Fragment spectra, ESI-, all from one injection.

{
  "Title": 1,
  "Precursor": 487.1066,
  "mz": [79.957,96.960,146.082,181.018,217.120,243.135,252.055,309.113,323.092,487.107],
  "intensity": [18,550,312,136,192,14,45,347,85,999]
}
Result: By mass alone: 146.082 C6H12NO3-. Ranked ion formulas (unconfirmed): C16H27N2O11S2- 0.42. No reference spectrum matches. Energy setting: 27.5.

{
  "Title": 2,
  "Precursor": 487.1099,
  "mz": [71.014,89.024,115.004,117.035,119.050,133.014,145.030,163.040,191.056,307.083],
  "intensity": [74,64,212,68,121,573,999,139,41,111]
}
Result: Ranked ion formulas (unconfirmed): C20H23O14- 0.86; C21H27O9S2- 0.10. The first would be C20H24O14 as [M-H]-. Assuming C20H23O14-: fragment formulas: 307.083 C15H15O7-, 191.056 C7H11O6-, 163.040 C9H7O3-, 145.030 C9H5O2-, 133.014 C4H5O5-, 119.050 C8H7O-, 117.035 C8H5O-, 115.004 C4H3O4-, 89.024 C3H5O3-, 71.014 C3H3O2-. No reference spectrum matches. Energy setting: 27.5.

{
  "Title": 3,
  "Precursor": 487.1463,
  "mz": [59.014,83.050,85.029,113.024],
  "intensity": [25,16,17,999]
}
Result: Ion formula probably C21H27O13-. Energy setting: 27.5.
Peaks:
- 113.024 C5H5O3-

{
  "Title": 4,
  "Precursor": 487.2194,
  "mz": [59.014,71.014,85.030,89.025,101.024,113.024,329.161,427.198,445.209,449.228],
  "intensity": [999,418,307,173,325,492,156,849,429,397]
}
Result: Neutral losses: C2H2O to 445.209, C2H4O2 to 427.198. Ranked ion formulas (unconfirmed): C23H35O11- 0.76. The first would be C23H36O11 as [M-H]-. Assuming C23H35O11-: peaks explained: 445.209 C21H33O10-, 427.198 C21H31O9-, 329.161 C16H25O7-, 113.024 C5H5O3-, 101.024 C4H5O3-, 89.025 C3H5O3-, 85.030 C4H5O2-, 71.014 C3H3O2-, 59.014 C2H3O2-. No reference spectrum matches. Energy setting: 27.5.

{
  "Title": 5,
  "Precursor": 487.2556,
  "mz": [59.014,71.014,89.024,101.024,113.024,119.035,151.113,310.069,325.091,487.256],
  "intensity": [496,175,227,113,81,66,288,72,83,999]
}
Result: Ion C24H39O10-, likely [M-H]- of C24H40O10; structure open. Energy setting: 27.5.
Peaks:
- 487.256 C24H39O10- precursor
- 151.113 C10H15O-
- 119.035 C4H7O4-
- 113.024 C5H5O3-
- 101.024 C4H5O3-
- 89.024 C3H5O3-
- 71.014 C3H3O2-
- 59.014 C2H3O2-

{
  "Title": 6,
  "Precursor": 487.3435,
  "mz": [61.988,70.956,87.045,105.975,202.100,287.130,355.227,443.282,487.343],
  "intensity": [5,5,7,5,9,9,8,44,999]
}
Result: Ion formula probably C30H47O5-. Energy setting: 27.5.
Peaks:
- 487.343 C30H47O5- precursor
- 443.282 C27H39O5- (C3H8 lost)
- 355.227 C23H31O3- (C7H16O2 lost)
- 287.130 C17H19O4-
- 202.100 C13H14O2-•
- 87.045 C4H7O2-

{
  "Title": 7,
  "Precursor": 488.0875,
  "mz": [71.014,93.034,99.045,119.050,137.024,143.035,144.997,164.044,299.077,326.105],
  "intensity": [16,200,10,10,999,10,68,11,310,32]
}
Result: By mass alone: 93.034 C6H5O-. Commonly read as 93.034 (phenolate), though other structures fit. Ranked ion formulas (unconfirmed): C19H22NO12S- 0.17. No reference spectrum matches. Energy setting: 27.5.

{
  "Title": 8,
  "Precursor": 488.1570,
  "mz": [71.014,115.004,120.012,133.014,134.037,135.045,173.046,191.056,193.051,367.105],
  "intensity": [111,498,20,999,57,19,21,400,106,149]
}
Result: Ranked ion formulas (unconfirmed): C24H26NO10- 0.83. The first would be C24H27NO10 as [M-H]-. Assuming C24H26NO10-: main product ions: 367.105 C17H19O9-, 193.051 C10H9O4-, 191.056 C7H11O6-, 133.014 C4H5O5-, 115.004 C4H3O4-, 71.014 C3H3O2-. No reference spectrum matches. Energy setting: 27.5.

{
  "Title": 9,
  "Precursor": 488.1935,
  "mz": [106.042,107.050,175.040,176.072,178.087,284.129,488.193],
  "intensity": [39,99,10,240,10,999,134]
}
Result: Ion formula probably C25H30NO9-. Energy setting: 27.5.
Peaks:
- 488.193 C25H30NO9- precursor
- 284.129 C17H18NO3-
- 176.072 C10H10NO2-
- 107.050 C7H7O-

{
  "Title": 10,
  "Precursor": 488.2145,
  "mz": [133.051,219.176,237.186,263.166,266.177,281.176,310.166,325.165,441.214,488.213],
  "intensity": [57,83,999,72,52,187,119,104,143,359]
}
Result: Ranked ion formulas (unconfirmed): C22H34NO11- 0.82. The first would be C22H35NO11 as [M-H]-. Assuming C22H34NO11-: main product ions: 325.165 C17H25O6-, 310.166 C16H24NO5-, 281.176 C16H25O4-, 266.177 C15H24NO3-, 263.166 C16H23O3-, 237.186 C15H25O2-, 219.176 C15H23O-, 133.051 C5H9O4-. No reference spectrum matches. Energy setting: 27.5.

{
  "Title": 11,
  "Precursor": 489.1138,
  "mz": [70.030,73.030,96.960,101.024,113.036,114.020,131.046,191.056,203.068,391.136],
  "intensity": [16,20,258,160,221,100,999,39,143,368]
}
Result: Neutral losses: H3PO4 to 391.136. By mass alone: 114.020 C4H4NO3-, 113.036 C4H5N2O2-, 101.024 C4H5O3-. No confident formula. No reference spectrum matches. Energy setting: 27.5.

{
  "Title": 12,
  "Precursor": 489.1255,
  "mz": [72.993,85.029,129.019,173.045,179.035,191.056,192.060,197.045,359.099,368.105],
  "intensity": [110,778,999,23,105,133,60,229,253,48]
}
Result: Ion formula probably C20H25O14-. Energy setting: 27.5.
Peaks:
- 359.099 C15H19O10- (C5H6O4 lost)
- 197.045 C9H9O5-
- 191.056 C7H11O6-
- 179.035 C9H7O4-
- 129.019 C5H5O4-
- 85.029 C4H5O2-
- 72.993 C2HO3-

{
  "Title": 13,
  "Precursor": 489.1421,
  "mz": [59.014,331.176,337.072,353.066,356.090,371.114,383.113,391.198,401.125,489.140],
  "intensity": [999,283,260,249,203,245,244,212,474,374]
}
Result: Ion C24H25O11-, likely [M+HCOO]- of C23H24O9; structure open. Energy setting: 27.5.
Peaks:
- 489.140 C24H25O11- precursor
- 401.125 C21H21O8- (C3H4O3 lost)
- 383.113 C21H19O7- (C3H6O4 lost)
- 371.114 C20H19O7- (C4H6O4 lost)
- 356.090 C19H16O7-•
- 353.066 C19H13O7- (C5H12O4 lost)
- 337.072 C19H13O6- (C5H12O5 lost)
- 59.014 C2H3O2-

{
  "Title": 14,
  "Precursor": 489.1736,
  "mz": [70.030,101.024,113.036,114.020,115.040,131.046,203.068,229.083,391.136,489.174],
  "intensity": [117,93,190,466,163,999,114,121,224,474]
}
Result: By mass alone: 115.040 C5H7O3-, 114.020 C4H4NO3-, 113.036 C4H5N2O2-, 101.024 C4H5O3-, 70.030 C3H4NO-. Ranked ion formulas (unconfirmed): C20H29N2O12- 0.44. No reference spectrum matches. Energy setting: 27.5.

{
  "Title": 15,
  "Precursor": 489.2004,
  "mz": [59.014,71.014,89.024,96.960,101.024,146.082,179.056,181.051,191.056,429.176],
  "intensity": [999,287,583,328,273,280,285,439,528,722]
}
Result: By mass alone: 146.082 C6H12NO3-, 101.024 C4H5O3-, 89.024 C3H5O3-, 71.014 C3H3O2-, 59.014 C2H3O2-. Commonly read as 89.024 (lactate), though other structures fit. No confident formula. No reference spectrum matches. Energy setting: 27.5.

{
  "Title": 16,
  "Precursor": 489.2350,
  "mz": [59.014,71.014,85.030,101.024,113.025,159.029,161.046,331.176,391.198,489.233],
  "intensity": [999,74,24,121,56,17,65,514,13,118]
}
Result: Ranked ion formulas (unconfirmed): C23H37O11- 0.86; C24H33N4O7- 0.14. Assuming C23H37O11-: fragments: 331.176 C16H27O7-, 161.046 C6H9O5-, 113.025 C5H5O3-, 101.024 C4H5O3-, 71.014 C3H3O2-, 59.014 C2H3O2-. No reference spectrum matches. Energy setting: 27.5.

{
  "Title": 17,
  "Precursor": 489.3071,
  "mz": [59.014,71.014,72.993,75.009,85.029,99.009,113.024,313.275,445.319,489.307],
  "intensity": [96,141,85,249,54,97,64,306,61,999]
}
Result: Ion formula probably C25H45O9-. Energy setting: 27.5.
Peaks:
- 489.307 C25H45O9- precursor
- 313.275 C19H37O3- (C6H8O6 lost)
- 113.024 C5H5O3-
- 99.009 C4H3O3-
- 85.029 C4H5O2-
- 75.009 C2H3O3-
- 72.993 C2HO3-
- 71.014 C3H3O2-
- 59.014 C2H3O2-

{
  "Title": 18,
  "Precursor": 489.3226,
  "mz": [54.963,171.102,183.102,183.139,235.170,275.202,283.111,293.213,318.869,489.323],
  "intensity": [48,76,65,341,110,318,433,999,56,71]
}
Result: Ion formula probably C29H45O6-. Energy setting: 27.5.
Peaks:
- 489.323 C29H45O6- precursor
- 293.213 C18H29O3- (C11H16O3 lost)
- 275.202 C18H27O2-
- 235.170 C15H23O2-
- 183.139 C11H19O2-
- 183.102 C10H15O3-
- 171.102 C9H15O3-

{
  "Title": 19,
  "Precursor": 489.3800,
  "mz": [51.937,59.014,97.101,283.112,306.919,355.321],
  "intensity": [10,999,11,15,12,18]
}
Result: Ion formula probably C27H53O7-. Energy setting: 27.5.
Peaks:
- 59.014 C2H3O2-

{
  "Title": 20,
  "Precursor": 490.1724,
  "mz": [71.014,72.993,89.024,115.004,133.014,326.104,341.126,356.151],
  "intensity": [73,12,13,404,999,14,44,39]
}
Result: Ranked ion formulas (unconfirmed): C24H28NO10- 0.75; C16H34N3O10P2- 0.22. The first would be C24H29NO10 as [M-H]-. Assuming C24H28NO10-: main product ions: 341.126 C16H21O8-, 133.014 C4H5O5-, 115.004 C4H3O4-, 71.014 C3H3O2-. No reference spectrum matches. Energy setting: 27.5.

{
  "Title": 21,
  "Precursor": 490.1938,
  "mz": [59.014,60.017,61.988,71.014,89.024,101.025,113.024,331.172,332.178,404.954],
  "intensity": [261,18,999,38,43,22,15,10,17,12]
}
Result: By mass alone: 59.014 C2H3O2-. No confident formula. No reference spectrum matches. Energy setting: 27.5.

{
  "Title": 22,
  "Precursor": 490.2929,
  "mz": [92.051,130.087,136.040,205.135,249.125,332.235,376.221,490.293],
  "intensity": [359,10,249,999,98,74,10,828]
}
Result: By mass alone: 92.051 C6H6N-. Ranked ion formulas (unconfirmed): C26H40N3O6- 0.29. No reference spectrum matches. Energy setting: 27.5.

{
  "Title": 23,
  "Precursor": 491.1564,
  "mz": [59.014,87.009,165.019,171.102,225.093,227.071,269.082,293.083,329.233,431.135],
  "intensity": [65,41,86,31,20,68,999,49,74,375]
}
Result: [M+CH3COO]- of C22H24O9; a weak lead is Strobopinin 7-galactoside, Cc1c(OC2OC(CO)C(O)C(O)C2O)cc2c(c1O)C(=O)CC(c1ccccc1)O2 or something close to it. Likely class: Flavonoids. Energy setting: 27.5.
Peaks:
- 431.135 C22H23O9- (C2H4O2 lost)
- 293.083 C18H13O4- (C6H14O7 lost)
- 269.082 C16H13O4-
- 227.071 C14H11O3-
- 165.019 C8H5O4-
- 87.009 C3H3O3-
- 59.014 C2H3O2-
Possible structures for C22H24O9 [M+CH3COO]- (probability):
- Strobopinin 7-galactoside, Cc1c(OC2OC(CO)C(O)C(O)C2O)cc2c(c1O)C(=O)CC(c1ccccc1)O2, p=0.14
- Pinostrobin 5-glucoside, COc1cc2c(c(OC3OC(CO)C(O)C(O)C3O)c1)C(=O)CC(c1ccccc1)O2, p=0.04
- none of these, p=0.82

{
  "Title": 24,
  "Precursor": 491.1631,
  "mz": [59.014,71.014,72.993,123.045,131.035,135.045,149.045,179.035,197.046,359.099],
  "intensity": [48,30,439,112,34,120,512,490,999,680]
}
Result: By mass alone: 123.045 C7H7O2-, 72.993 C2HO3-. Ranked ion formulas (unconfirmed): C18H27N4O12- 0.24. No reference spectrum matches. Energy setting: 27.5.

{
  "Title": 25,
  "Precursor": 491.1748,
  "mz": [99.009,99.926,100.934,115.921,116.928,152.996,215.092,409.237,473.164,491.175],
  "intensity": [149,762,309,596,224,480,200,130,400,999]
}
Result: Neutral losses: H2O to 473.164. By mass alone: 99.009 C4H3O3-. No confident formula. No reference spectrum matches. Energy setting: 27.5.

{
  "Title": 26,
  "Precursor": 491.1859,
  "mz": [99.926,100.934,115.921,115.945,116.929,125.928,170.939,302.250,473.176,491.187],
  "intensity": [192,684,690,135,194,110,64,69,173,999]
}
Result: Neutral losses: H2O to 473.176. No confident formula. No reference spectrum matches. Energy setting: 27.5.

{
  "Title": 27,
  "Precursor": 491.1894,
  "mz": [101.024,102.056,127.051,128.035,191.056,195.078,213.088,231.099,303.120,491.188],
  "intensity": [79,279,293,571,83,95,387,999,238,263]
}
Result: By mass alone: 128.035 C5H6NO3-, 127.051 C5H7N2O2-, 102.056 C4H8NO2-, 101.024 C4H5O3-. Ranked ion formulas (unconfirmed): C20H31N2O12- 0.33. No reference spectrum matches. Energy setting: 27.5.

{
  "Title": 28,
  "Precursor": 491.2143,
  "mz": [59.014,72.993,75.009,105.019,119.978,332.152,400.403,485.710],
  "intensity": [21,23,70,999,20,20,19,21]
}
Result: Ion formula probably C22H35O12-. Energy setting: 27.5.
Peaks:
- 105.019 C3H5O4-
- 75.009 C2H3O3-

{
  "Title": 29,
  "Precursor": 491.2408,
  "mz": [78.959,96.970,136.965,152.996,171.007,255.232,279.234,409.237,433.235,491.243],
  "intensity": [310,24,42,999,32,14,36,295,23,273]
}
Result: Ranked ion formulas (unconfirmed): C23H40O9P- 0.86. The first would be C23H41O9P as [M-H]-. Assuming C23H40O9P-: main product ions: 409.237 C19H38O7P-, 152.996 C3H6O5P-, 136.965 C2H2O5P-, 78.959 O3P-. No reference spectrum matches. Energy setting: 27.5.

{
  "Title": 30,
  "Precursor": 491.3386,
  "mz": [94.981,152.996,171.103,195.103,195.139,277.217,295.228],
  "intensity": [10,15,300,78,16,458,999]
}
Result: Ranked ion formulas (unconfirmed): C29H47O6- 0.85. The first would be C29H48O6 as [M-H]-. Assuming C29H47O6-: assigned ions: 295.228 C18H31O3-, 277.217 C18H29O2-, 195.103 C11H15O3-, 171.103 C9H15O3-. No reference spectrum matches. Energy setting: 27.5.

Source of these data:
Organism listed for the study: Coptis chinensis
Acquired on: Q Exactive
Dataset: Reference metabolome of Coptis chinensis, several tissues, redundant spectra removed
